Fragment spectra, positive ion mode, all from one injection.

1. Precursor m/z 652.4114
S over 30%: 89.060 [C4H9O2+ (piece *CCOCCO)]; 133.086 [C6H13O3+ (piece *CCOCCOCCO)]; 177.113 | M 10 to 30%: 635.383; 636.390; 652.411 [precursor] | W up to 10%: 87.043 [C4H7O2+]; 131.072; 134.086; 221.139 [C10H21O5+ (piece *CCOCCOCCOCCOCCO)]
Assignment: Likely HO-PEG14-OH, OCCOCCOCCOCCOCCOCCOCCOCCOCCOCCOCCOCCOCCOCCO (C28H58O15, [M+NH4]+). Class: Organooxygen compounds. It comes off at 4.0 min.
Structure candidates for C28H58O15 [M+NH4]+, most likely first: HO-PEG14-OH, OCCOCCOCCOCCOCCOCCOCCOCCOCCOCCOCCOCCOCCOCCO (86%); not listed (14%)

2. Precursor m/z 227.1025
S over 30%: 84.044 [C4H6NO+]; 125.070; 181.097 [C9H13N2O2+ (CH2O2 lost)] | M 10 to 30%: 70.066 [C4H8N+]; 209.092 [C10H13N2O3+ (H2O lost)] | W up to 10%: 110.072; 116.071 [C5H10NO2+]; 134.032; 153.103 [C8H13N2O+ (C2H2O3 lost)]; 182.100
Assignment: Tentatively Cyclo(Pro-Glu), O=C(O)CCC1NC(=O)C2CCCN2C1=O or a related isomer (C10H14N2O4, [M+H]+). Class: Carboxylic acids and derivatives. It comes off at 0.6 min.
Structure candidates for C10H14N2O4 [M+H]+, most likely first: Cyclo(Pro-Glu), O=C(O)CCC1NC(=O)C2CCCN2C1=O (54%); CC(C(=O)O)N1CC(=O)N2CCCC2C1=O (4%); not listed (42%)

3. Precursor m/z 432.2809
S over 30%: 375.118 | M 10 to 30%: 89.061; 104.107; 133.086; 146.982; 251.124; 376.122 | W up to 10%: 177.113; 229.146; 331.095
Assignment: Ion formula C18H42NO10+; adduct and structure open. This scan alone may not settle the call. Some main peaks are unassigned, so the spectrum may be mixed. It comes off at 3.5 min.

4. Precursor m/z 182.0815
S over 30%: 91.055 [C7H7+ benzyl/tropylium]; 95.050 [C6H7O+ (piece *c1ccc(O)cc1)]; 107.061; 119.049 [C8H7O+ (CH5NO2 lost)]; 123.045 [C7H7O2+ (C2H5NO lost)]; 135.056; 136.075 [C8H10NO+ tyrosine immonium] | M 10 to 30%: 105.046; 163.051 | W up to 10%: 118.065 [C8H8N+ (CH2O2 + H2O lost)]
Assignment: Likely Tyrosine, NC(Cc1ccc(O)cc1)C(=O)O (C9H11NO3, [M+H]+). It comes off at 0.4 min.
Structure candidates for C9H11NO3 [M+H]+, most likely first: Tyrosine, NC(Cc1ccc(O)cc1)C(=O)O (84%); not listed (16%)

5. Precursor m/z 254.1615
S over 30%: 195.113 [C10H15N2O2+ (CH5N3 lost)] | M 10 to 30%: 125.071 [C6H9N2O+]; 167.118 [C9H15N2O+ (C2H5N3O lost)] | W up to 10%: 98.060 [C5H8NO+]; 123.045; 136.076 [C8H10NO+]; 165.056; 194.129 [C10H16N3O+ (CH4N2O lost)]; 196.116; 254.161 [precursor]
Assignment: Tentatively Verpacamide A, NC(N)=NCCCC1NC(=O)C2CCCN2C1=O or a related isomer (C11H19N5O2, [M+H]+). Class: Carboxylic acids and derivatives. It comes off at 0.4 min.
Structure candidates for C11H19N5O2 [M+H]+, most likely first: Verpacamide A, NC(N)=NCCCC1NC(=O)C2CCCN2C1=O (67%); not listed (33%)

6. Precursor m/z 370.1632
S over 30%: 109.101 [C8H13+]; 229.143 [C12H21O4+] | M 10 to 30%: 155.010 [C3H8O5P+]; 173.117 [C9H17O3+]; 180.138 [C11H18NO+]; 198.151 | W up to 10%: 110.070; 155.106 [C9H15O2+]; 173.018; 230.143
Assignment: Tentatively the lipid LPE 9:1;O (C14H28NO8P, [M+H]+). It comes off at 3.4 min.

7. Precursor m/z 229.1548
S over 30%: 142.086 [C7H12NO2+ (C4H9NO lost)]; 229.154 [precursor] | M 10 to 30%: 70.066 [C4H8N+]; 110.071; 114.065; 164.117; 210.126 | W up to 10%: 143.088; 182.129; 192.113
Assignment: Ion C11H21N2O3+, likely [M+H]+ of C11H20N2O3; structure open. It comes off at 0.4 min.

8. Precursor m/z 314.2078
S over 30%: 268.165 [C13H22N3O3+ (C2H6O lost)] | M 10 to 30%: 141.063; 204.150 [C12H18N3+]; 222.160 [C12H20N3O+ (C3H8O3 lost)]; 250.159; 314.209 [precursor] | W up to 10%: 128.107 [C7H14NO+]; 149.060 [C9H9O2+]; 168.076 [C7H10N3O2+]; 269.166
Assignment: Ion formula probably C15H28N3O4+. Another ion of the same compound would help confirm this. It comes off at 3.9 min.

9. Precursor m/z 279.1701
S over 30%: 86.097 [C5H12N+]; 120.081 [C8H10N+] | M 10 to 30%: 121.084; 166.085 | W up to 10%: 184.074
Assignment: Tentatively H-Phe-Leu-OH, CC(C)CC(NC(=O)C(N)Cc1ccccc1)C(=O)O or a related isomer (C15H22N2O3, [M+H]+). It comes off at 3.5 min.

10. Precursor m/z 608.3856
S over 30%: 89.061 [C4H9O2+ (piece *CCOCCO)]; 133.086 [C6H13O3+ (piece *CCOCCOCCO)]; 177.112 [C8H17O4+ (piece *CCOCCOCCOCCO)] | M 10 to 30%: 591.357 [C26H55O14+ (NH3 lost)]; 608.387 [precursor] | W up to 10%: 87.046; 131.072; 134.092; 221.142; 592.360
Assignment: Likely HO-PEG13-OH, OCCOCCOCCOCCOCCOCCOCCOCCOCCOCCOCCOCCOCCO (C26H54O14, [M+NH4]+). It comes off at 3.9 min.
Structure candidates for C26H54O14 [M+NH4]+, most likely first: HO-PEG13-OH, OCCOCCOCCOCCOCCOCCOCCOCCOCCOCCOCCOCCOCCO (85%); not listed (15%)

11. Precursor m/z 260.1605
S over 30%: 141.066 [C6H9N2O2+]; 228.134 [C10H18N3O3+ (CH4O lost)] | M 10 to 30%: 97.065 [C6H9O+]; 113.072; 132.077 [C4H10N3O2+]; 164.119 [C9H14N3+ (C2H8O4 lost)]; 210.124 [C10H16N3O2+ (CH6O2 lost)]; 260.159 [precursor] | W up to 10%: 185.092 [C8H13N2O3+ (C3H9NO lost)]; 229.137
Assignment: Ion C11H22N3O4+, likely [M+H]+ of C11H21N3O4; structure open. It comes off at 0.7 min.

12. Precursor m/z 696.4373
S over 30%: 89.059 [C4H9O2+ (piece *CCOCCO)]; 133.086 [C6H13O3+ (piece *CCOCCOCCO)]; 177.112 [C8H17O4+ (piece *CCOCCOCCOCCO)] | M 10 to 30%: 134.089; 221.139 [C10H21O5+ (piece *CCOCCOCCOCCOCCO)]; 679.406; 696.441 [precursor] | W up to 10%: 175.098 [C8H15O4+]; 178.114; 680.408
Assignment: Likely HO-PEG15-OH, OCCOCCOCCOCCOCCOCCOCCOCCOCCOCCOCCOCCOCCOCCOCCO (C30H62O16, [M+NH4]+). It comes off at 4.0 min.
Structure candidates for C30H62O16 [M+NH4]+, most likely first: HO-PEG15-OH, OCCOCCOCCOCCOCCOCCOCCOCCOCCOCCOCCOCCOCCOCCOCCO (76%); not listed (24%)

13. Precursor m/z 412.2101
S over 30%: 184.073 [C5H15NO4P+] | M 10 to 30%: 104.107 [C5H14NO+]; 125.000 [C2H6O4P+]; 412.209 [precursor] | W up to 10%: 86.097 [C5H12N+]; 109.101; 185.077; 229.144 [C12H21O4+]; 258.109; 394.199
Assignment: Tentatively the lipid LPC 9:1;O (C17H34NO8P, [M+H]+). It comes off at 3.5 min.

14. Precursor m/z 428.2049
S over 30%: 184.074 [C5H15NO4P+] | M 10 to 30%: 104.106 [C5H14NO+]; 125.000 [C2H6O4P+]; 133.087 [C6H13O3+]; 428.202 [precursor] | W up to 10%: 89.059 [C4H9O2+]; 185.076; 245.140; 415.255
Assignment: Likely the lipid LPC 9:1;O2 (C17H34NO9P, [M+H]+). It comes off at 3.5 min.

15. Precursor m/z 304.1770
S over 30%: 217.133 [C13H17N2O+ (C2H5N3O lost)]; 245.129 [C14H17N2O2+ (CH5N3 lost)] | M 10 to 30%: 98.060 [C5H8NO+]; 120.081 [C8H10N+]; 172.112 [C12H14N+]; 175.086 [C10H11N2O+]; 200.107 [C13H14NO+]; 246.134; 304.177 [precursor] | W up to 10%: 91.055 [C7H7+]
Assignment: [M+H]+ of C15H21N5O2; probably N=C(N)NCCCC1NC(=O)C(Cc2ccccc2)NC1=O or a near isomer. It comes off at 1.0 min.
Structure candidates for C15H21N5O2 [M+H]+, most likely first: N=C(N)NCCCC1NC(=O)C(Cc2ccccc2)NC1=O (74%); not listed (26%)

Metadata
Source given for the study: food metagenome
Mass spectrometer: maXis
This injection: extract: ethanol-water; material: food; method: C18 reverse phase, positive ESI, maXis Impact HD
Study: GFOP - Food - Plate1-26;28
